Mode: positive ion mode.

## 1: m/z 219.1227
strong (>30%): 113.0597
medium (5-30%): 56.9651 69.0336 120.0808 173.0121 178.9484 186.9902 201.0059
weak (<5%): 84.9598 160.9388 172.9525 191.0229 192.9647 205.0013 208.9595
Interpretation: Likely formula C10H18O5 ([M+H]+, ion C10H19O5+). A better scan would help confirm this. Eluted at 32 s.
Annotated peaks: 113.0597 C6H9O2+; 69.0336 C4H5O+

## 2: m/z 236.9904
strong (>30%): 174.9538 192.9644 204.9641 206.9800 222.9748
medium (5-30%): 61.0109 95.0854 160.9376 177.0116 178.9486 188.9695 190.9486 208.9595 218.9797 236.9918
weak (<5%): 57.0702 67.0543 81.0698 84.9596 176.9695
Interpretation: Reads as inorganic or metal-containing ion. Eluted at 19 s.

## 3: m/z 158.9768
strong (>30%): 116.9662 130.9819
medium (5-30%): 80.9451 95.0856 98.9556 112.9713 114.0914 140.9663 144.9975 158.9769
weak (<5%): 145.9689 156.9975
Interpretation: Precursor loses H2O to 140.9663, CO to 130.9819, C2H2O to 116.9662. Eluted at 31 s.

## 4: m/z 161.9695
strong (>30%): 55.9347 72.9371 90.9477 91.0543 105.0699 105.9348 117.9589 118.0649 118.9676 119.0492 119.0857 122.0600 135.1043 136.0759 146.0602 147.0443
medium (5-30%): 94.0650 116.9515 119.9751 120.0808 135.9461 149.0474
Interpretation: Not annotated. Eluted at 37 s.

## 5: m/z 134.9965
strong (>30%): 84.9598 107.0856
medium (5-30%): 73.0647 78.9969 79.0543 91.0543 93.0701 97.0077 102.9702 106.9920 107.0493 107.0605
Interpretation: Reads as calcium adduct ion (CaC3H6NONa+). Eluted at 22 s.

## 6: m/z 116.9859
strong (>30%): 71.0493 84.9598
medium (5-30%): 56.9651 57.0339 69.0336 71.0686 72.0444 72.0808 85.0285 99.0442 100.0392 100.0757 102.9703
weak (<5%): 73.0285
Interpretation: Reads as inorganic or metal-containing ion. A better scan would help confirm this. Eluted at 22 s.

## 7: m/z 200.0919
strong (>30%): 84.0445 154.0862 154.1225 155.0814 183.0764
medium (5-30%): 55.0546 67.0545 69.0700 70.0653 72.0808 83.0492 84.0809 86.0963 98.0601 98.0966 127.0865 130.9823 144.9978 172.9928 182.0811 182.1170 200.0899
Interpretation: The ion is C9H14NO4+. Eluted at 27 s.
Annotated peaks: 200.0899 C9H14NO4+ precursor; 182.0811 C9H12NO3+ (H2O lost); 154.0862 C8H12NO2+ (CH2O2 lost); 98.0966 C6H12N+; 98.0601 C5H8NO+; 86.0963 C5H12N+; 84.0809 C5H10N+; 84.0445 C4H6NO+; 83.0492 C5H7O+; 72.0808 C4H10N+; 70.0653 C4H8N+; 69.0700 C5H9+; 67.0545 C5H7+; 55.0546 C4H7+

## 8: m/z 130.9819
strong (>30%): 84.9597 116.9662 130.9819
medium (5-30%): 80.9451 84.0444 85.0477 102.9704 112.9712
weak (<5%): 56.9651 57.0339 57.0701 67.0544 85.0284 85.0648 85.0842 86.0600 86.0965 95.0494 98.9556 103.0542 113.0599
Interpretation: Precursor loses H2O to 112.9712, CH4O to 98.9556. Eluted at 32 s.

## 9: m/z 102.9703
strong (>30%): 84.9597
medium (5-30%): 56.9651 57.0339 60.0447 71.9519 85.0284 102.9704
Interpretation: Precursor loses H2O to 84.9597, CH2O2 to 56.9651. Eluted at 22 s.

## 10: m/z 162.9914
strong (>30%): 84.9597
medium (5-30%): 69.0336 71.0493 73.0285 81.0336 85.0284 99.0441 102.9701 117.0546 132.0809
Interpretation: Reads as inorganic or metal-containing ion. Eluted at 18 s.

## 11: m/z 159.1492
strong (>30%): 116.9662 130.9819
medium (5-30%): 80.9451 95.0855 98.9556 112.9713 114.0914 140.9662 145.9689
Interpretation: Likely formula C8H18N2O ([M+H]+, ion C8H19N2O+). Much of the strong signal is not assigned to this ion. Eluted at 35 s.

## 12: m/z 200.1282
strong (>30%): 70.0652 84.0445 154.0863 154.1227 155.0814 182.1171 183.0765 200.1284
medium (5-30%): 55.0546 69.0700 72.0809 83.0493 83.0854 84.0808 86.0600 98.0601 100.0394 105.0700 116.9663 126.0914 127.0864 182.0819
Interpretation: Likely formula C10H17NO3 ([M+H]+, ion C10H18NO3+). Eluted at 27 s.
Annotated peaks: 200.1284 C10H18NO3+ precursor; 182.1171 C10H16NO2+ (H2O lost); 154.1227 C9H16NO+ (CH2O2 lost); 154.0863 C8H12NO2+ (C2H6O lost); 126.0914 C7H12NO+ (C3H6O2 lost); 105.0700 C8H9+ (C2H9NO3 lost); 100.0394 C4H6NO2+; 98.0601 C5H8NO+; 86.0600 C4H8NO+; 84.0808 C5H10N+; 84.0445 C4H6NO+; 83.0854 C6H11+; 83.0493 C5H7O+; 72.0809 C4H10N+; 70.0652 C4H8N+; 69.0700 C5H9+; 55.0546 C4H7+

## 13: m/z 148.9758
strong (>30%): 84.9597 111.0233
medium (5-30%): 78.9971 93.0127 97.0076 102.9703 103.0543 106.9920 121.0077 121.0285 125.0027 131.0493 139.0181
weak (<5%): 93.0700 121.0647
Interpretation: Precursor loses CH2O2 to 102.9703, CH2O2 + H2O to 84.9597. Eluted at 16 s.

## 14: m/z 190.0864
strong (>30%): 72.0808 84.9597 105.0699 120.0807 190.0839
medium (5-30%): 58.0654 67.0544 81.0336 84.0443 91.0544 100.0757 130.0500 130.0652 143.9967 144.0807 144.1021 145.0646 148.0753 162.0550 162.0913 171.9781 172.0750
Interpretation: The ion is C11H12NO2+. Eluted at 35 s.
Annotated peaks: 172.0750 C11H10NO+ (H2O lost); 162.0913 C10H12NO+ (CO lost); 162.0550 C9H8NO2+ (C2H4 lost); 148.0753 C9H10NO+ (C2H2O lost); 145.0646 C10H9O+ (CH3NO lost); 144.0807 C10H10N+ (CH2O2 lost); 130.0652 C9H8N+ (C2H4O2 lost); 120.0807 C8H10N+ (C3H2O2 lost); 105.0699 C8H9+ (C3H3NO2 lost); 91.0544 C7H7+ (C4H5NO2 lost); 84.0443 C4H6NO+; 81.0336 C5H5O+; 67.0544 C5H7+; 58.0654 C3H8N+
Ranked candidates for C11H13NO3 [M+H-H2O]+: N-acetylphenylalanine, CC(=O)NC(Cc1ccccc1)C(=O)O: 0.17; Phenylpropionylglycine, O=C(O)CNC(=O)CCc1ccccc1: 0.04; other: 0.79

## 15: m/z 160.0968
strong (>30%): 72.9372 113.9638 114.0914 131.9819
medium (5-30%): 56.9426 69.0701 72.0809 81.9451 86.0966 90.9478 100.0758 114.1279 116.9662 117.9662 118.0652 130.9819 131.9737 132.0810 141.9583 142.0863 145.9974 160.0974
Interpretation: The ion is C7H14NO3+. Much of the strong signal is not assigned to this ion. Eluted at 24 s.

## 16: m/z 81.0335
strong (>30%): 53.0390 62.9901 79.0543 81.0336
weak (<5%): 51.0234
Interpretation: Best ion formula, uncertain: C5H5O+. Eluted at 29 s.

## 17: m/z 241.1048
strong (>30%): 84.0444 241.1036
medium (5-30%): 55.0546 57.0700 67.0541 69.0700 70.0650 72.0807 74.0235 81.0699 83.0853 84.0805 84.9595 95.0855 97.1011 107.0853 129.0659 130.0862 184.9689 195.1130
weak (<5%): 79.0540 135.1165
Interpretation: By mass alone: 135.1165 C10H15+, 130.0862 C6H12NO2+, 97.1011 C7H13+, 95.0855 C7H11+, 84.0805 C5H10N+, 84.0444 C4H6NO+, 83.0853 C6H11+, 81.0699 C6H9+, 79.0540 C6H7+, 74.0235 C2H4NO2+, 72.0807 C4H10N+, 70.0650 C4H8N+, 69.0700 C5H9+, 67.0541 C5H7+, 57.0700 C4H9+, 55.0546 C4H7+. Possible markers: 84.0805 (lysine or pipecolate immonium), 84.0444 (glutamate or glutamine fragment). Eluted at 20 s.

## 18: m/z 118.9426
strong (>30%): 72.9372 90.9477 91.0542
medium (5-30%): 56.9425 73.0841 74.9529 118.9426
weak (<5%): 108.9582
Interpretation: Reads as iron adduct ion (FeCH3O3+). Eluted at 28 s.

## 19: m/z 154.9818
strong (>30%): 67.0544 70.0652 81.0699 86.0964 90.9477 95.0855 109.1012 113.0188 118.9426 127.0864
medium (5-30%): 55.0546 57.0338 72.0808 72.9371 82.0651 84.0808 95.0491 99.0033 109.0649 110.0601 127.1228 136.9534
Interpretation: No confident match or formula. Eluted at 27 s.

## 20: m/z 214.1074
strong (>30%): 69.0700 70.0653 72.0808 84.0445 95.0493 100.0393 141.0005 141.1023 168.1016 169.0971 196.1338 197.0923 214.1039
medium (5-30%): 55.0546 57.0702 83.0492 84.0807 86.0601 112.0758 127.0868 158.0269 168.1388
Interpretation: Likely formula C10H15NO4 ([M+H]+, ion C10H16NO4+). Eluted at 35 s.
Annotated peaks: 168.1016 C9H14NO2+ (CH2O2 lost); 112.0758 C6H10NO+; 100.0393 C4H6NO2+; 95.0493 C6H7O+; 86.0601 C4H8NO+; 84.0807 C5H10N+; 84.0445 C4H6NO+; 83.0492 C5H7O+; 72.0808 C4H10N+; 70.0653 C4H8N+; 69.0700 C5H9+; 57.0702 C4H9+; 55.0546 C4H7+

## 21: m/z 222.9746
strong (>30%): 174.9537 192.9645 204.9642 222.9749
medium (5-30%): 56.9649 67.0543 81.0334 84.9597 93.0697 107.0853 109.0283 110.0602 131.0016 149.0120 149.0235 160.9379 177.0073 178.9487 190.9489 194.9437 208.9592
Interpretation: Reads as inorganic or metal-containing ion. A better scan would help confirm this. Eluted at 25 s.

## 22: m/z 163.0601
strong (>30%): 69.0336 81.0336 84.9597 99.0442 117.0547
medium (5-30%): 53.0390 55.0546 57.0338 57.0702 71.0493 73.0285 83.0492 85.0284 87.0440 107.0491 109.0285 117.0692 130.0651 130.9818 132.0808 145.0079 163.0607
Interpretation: Precursor loses CH2O2 to 117.0547, 3 H2O to 109.0285, CH2O2 + H2O to 99.0442. Candidate ion formulas, none certain: C6H11O5+ (74% of fragment height). The first would be C6H10O5 as [M+H]+. Assuming C6H11O5+: fragments: 117.0547 C5H9O3+, 109.0285 C6H5O2+, 99.0442 C5H7O2+, 87.0440 C4H7O2+, 85.0284 C4H5O2+, 83.0492 C5H7O+, 81.0336 C5H5O+, 73.0285 C3H5O2+, 71.0493 C4H7O+, 69.0336 C4H5O+, 57.0702 C4H9+, 57.0338 C3H5O+, 55.0546 C4H7+, 53.0390 C4H5+. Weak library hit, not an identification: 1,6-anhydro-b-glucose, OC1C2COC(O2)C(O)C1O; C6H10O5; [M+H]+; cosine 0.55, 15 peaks. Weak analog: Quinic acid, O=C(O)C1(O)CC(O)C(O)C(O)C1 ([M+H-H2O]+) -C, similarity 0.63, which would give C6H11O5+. Eluted at 30 s.

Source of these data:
Mass spectrometer: Q Exactive
Study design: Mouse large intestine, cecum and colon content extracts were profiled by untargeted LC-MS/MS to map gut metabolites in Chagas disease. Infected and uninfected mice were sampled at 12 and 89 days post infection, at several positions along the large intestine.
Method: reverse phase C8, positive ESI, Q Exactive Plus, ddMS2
Run type: blank
Study: Mice GIMap Large-Intestine Positive
Repository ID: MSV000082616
